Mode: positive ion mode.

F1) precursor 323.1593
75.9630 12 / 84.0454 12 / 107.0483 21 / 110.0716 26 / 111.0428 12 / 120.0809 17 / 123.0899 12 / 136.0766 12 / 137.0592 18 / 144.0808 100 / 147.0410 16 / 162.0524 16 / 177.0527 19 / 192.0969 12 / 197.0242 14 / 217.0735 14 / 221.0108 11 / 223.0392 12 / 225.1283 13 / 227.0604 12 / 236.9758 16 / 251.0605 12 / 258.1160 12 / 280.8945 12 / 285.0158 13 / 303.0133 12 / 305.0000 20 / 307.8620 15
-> Tentative composition C16H23N2O5+. This scan alone may not settle the call. Some main peaks are unassigned, so the spectrum may be mixed. Observed at 1.2 min.

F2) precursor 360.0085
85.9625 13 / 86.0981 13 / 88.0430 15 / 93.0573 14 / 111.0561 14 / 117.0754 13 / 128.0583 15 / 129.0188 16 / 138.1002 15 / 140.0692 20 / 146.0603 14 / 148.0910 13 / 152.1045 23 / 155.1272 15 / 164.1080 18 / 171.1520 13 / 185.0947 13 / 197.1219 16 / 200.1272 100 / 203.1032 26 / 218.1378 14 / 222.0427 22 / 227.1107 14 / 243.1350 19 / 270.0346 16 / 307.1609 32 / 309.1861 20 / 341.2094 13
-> Fragments with one fitting formula: 111.0561 C5H7N2O+. Observed at 1.2 min.

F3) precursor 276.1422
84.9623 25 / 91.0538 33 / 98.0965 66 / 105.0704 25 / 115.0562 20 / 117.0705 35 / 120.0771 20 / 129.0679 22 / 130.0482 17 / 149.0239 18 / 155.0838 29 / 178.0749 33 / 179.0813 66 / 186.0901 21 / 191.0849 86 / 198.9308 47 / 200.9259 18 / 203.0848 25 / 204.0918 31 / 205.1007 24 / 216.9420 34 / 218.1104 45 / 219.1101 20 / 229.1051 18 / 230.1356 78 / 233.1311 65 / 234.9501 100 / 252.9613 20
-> Tentative composition C12H22NO6+. This scan alone may not settle the call. Some main peaks are unassigned, so the spectrum may be mixed. Observed at 1.3 min.

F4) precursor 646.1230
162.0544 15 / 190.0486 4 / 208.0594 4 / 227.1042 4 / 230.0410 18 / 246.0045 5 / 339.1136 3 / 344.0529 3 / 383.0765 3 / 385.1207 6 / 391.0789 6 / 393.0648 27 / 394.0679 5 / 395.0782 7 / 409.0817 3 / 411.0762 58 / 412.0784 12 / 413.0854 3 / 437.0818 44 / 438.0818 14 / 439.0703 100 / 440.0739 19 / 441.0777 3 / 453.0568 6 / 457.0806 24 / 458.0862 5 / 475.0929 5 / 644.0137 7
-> Candidate ion formulas, none certain: C32H24NO14+, score 0.10. Observed at 1.7 min.

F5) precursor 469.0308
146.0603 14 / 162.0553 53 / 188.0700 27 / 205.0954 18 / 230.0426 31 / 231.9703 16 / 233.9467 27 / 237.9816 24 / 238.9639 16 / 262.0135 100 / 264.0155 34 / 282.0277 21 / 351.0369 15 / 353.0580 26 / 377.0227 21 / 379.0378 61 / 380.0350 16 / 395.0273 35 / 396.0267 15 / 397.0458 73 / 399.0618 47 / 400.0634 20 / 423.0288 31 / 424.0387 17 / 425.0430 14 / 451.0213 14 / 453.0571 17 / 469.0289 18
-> Candidate ion formulas, none certain: C21H13N2O9S+, score 0.08. Precursor loses H2O to 451.0213, CO2 to 425.0430. Observed at 1.7 min.

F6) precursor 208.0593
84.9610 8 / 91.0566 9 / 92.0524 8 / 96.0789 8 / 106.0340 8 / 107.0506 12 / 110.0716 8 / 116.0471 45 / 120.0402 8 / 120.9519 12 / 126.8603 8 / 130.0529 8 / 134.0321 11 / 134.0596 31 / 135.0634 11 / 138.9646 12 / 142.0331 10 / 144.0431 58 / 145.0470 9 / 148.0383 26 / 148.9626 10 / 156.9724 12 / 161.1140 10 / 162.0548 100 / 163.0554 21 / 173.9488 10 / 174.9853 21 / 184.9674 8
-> Tentative composition C10H10NO4+. Estimated probability 0.58. Observed at 2.1 min.

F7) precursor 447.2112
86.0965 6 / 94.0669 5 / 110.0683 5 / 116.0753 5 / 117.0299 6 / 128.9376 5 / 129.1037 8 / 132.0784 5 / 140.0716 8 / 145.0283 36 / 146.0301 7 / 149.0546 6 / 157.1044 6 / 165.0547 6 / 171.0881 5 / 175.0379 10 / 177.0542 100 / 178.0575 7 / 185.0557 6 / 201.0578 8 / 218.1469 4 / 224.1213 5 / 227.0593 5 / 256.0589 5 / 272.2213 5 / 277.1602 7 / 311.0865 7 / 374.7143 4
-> Fragments with one fitting formula: 140.0716 C7H10NO2+, 86.0965 C5H12N+. Observed at 2.4 min.

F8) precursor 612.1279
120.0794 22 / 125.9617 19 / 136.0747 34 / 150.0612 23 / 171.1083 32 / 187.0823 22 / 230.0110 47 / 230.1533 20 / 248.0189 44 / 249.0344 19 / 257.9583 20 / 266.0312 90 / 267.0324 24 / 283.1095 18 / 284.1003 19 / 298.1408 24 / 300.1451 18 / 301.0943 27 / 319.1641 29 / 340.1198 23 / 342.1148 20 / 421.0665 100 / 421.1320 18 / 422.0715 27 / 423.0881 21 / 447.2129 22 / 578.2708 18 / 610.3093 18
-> No annotation. Observed at 2.6 min.

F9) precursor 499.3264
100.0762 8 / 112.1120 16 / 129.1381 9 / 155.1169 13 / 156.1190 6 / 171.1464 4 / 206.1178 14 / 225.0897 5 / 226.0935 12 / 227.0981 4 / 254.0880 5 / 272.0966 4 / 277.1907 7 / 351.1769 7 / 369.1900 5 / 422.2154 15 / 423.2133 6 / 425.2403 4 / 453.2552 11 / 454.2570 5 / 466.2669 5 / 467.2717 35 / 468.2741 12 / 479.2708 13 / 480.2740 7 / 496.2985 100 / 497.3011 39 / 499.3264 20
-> Fragments with one fitting formula: 129.1381 C7H17N2+, 112.1120 C7H14N+. Observed at 2.8 min.

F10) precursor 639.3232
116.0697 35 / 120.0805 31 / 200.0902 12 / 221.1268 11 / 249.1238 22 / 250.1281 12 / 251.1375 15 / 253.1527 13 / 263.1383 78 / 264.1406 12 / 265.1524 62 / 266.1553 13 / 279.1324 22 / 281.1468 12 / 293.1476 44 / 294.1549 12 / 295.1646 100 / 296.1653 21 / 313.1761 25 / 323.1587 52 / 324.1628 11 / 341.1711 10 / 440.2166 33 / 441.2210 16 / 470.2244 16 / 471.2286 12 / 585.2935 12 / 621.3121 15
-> Tentative composition C30H47N4O11+. Estimated probability 0.71. Observed at 3.2 min.
Chance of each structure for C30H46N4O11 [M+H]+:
  CC(C)CC(NC(=O)C(NCC(=O)C(O)C(O)C(O)CO)C(C)O)C(=O)NC(Cc1ccccc1)C(=O)N1CCCC1C(=O)O (in silico): 0.11
  CCC(C)C(NC(=O)C(NCC(=O)C(O)C(O)C(O)CO)C(C)O)C(=O)NC(Cc1ccccc1)C(=O)N1CCCC1C(=O)O (in silico): 0.06
  none of these: 0.83

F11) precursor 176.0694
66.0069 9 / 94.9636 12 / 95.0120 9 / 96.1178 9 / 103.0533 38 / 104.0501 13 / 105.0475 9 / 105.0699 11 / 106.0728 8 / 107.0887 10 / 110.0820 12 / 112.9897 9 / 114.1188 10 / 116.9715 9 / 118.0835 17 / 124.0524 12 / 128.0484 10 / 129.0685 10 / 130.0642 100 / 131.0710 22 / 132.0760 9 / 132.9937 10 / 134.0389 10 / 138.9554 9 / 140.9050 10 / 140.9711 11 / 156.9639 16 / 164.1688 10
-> Tentative composition C10H10NO2+. Estimated probability 0.66. Observed at 3.5 min.

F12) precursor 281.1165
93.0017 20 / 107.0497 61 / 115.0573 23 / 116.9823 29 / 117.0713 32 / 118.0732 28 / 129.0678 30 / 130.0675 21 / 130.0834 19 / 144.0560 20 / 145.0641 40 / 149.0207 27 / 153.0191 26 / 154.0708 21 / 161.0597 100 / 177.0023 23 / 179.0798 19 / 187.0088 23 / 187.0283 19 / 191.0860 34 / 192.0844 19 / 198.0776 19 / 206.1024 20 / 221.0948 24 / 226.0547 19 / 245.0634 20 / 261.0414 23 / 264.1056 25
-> Tentative composition C18H17O3+. Some main peaks are unassigned, so the spectrum may be mixed. Observed at 3.6 min.

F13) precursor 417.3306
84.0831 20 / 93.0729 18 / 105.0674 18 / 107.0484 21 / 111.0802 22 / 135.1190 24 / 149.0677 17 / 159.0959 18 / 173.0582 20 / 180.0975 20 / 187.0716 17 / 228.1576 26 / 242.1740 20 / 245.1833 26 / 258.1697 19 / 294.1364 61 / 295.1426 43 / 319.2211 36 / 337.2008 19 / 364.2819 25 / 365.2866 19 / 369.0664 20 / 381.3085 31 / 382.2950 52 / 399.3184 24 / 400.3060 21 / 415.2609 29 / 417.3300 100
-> Precursor loses NH3 to 400.3060, H2O to 399.3184, H2O + NH3 to 382.2950, 2 H2O to 381.3085. Observed at 4.2 min.

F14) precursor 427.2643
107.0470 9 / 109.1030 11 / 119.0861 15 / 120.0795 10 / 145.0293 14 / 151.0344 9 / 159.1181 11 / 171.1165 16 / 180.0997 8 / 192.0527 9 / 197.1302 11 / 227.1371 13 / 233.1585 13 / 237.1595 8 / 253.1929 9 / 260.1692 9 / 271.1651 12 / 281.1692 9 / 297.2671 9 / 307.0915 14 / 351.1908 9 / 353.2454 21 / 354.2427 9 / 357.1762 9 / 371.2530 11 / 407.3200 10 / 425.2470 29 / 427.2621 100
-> Fragments with one fitting formula: 119.0861 C9H11+. Observed at 4.6 min.

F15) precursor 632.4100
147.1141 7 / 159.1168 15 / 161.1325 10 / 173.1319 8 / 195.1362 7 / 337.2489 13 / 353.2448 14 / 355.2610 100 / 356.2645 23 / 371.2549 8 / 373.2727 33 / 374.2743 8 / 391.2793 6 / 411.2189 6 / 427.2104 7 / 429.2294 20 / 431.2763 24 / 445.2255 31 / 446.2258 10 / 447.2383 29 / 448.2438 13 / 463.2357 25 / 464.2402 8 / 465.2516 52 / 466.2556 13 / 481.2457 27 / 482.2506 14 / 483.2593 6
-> Fragments with one fitting formula: 161.1325 C12H17+, 159.1168 C12H15+. Observed at 4.9 min.

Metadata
Organism or sample type: Mus musculus
Instrument: maXis
This injection: treatment stage: Post-treatment; treatment: 3SL in drinking water; material: feces; method: C18 reverse phase, positive ESI LC-MS/MS; time: day after treatment: d14
Tags: Metabolomics
Repository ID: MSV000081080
